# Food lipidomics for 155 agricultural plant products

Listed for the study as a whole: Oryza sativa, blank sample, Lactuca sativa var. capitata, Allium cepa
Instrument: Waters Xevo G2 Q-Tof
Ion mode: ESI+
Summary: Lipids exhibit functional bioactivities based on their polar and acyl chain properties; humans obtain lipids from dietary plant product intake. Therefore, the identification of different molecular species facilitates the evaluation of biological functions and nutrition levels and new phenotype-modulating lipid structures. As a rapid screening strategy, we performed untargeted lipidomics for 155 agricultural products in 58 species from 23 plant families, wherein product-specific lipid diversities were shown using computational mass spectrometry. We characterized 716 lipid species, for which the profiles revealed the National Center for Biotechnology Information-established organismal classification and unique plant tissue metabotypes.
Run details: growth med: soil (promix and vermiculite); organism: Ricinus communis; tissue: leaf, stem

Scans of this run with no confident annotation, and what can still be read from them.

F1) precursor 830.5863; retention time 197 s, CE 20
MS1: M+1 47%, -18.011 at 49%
184.0735 100% [C5H15NO4P+]
185.0793 3%
311.2585 7% [C19H35O3+]
335.2598 5% [C21H35O3+]
380.8044 4%
812.5706 29%
813.5773 11%
813.6016 8%
814.5876 5%
830.5861 4% [C45H85NO10P+ precursor]
Interpretation: Tentative composition C45H85NO10P+.

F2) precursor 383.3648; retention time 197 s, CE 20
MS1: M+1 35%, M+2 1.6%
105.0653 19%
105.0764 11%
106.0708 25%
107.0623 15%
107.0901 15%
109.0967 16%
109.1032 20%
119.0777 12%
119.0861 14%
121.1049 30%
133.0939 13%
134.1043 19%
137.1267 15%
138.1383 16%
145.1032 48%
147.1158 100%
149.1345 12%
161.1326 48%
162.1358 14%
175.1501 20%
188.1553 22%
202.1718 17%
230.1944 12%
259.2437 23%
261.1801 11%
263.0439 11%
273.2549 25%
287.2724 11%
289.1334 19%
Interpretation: Tentative composition C28H47+. A better scan would help confirm this. Much of the strong signal is not assigned to this ion.

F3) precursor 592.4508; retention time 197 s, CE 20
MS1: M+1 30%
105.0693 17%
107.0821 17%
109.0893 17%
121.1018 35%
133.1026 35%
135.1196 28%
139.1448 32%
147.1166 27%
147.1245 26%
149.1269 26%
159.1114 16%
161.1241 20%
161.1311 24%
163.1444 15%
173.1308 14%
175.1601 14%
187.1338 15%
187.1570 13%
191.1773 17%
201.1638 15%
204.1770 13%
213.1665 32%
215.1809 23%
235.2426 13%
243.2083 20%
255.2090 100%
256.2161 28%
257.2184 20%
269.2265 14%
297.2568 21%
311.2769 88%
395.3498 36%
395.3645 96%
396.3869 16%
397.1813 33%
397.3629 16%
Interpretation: Tentative composition C35H62NO6+. A better scan would help confirm this.
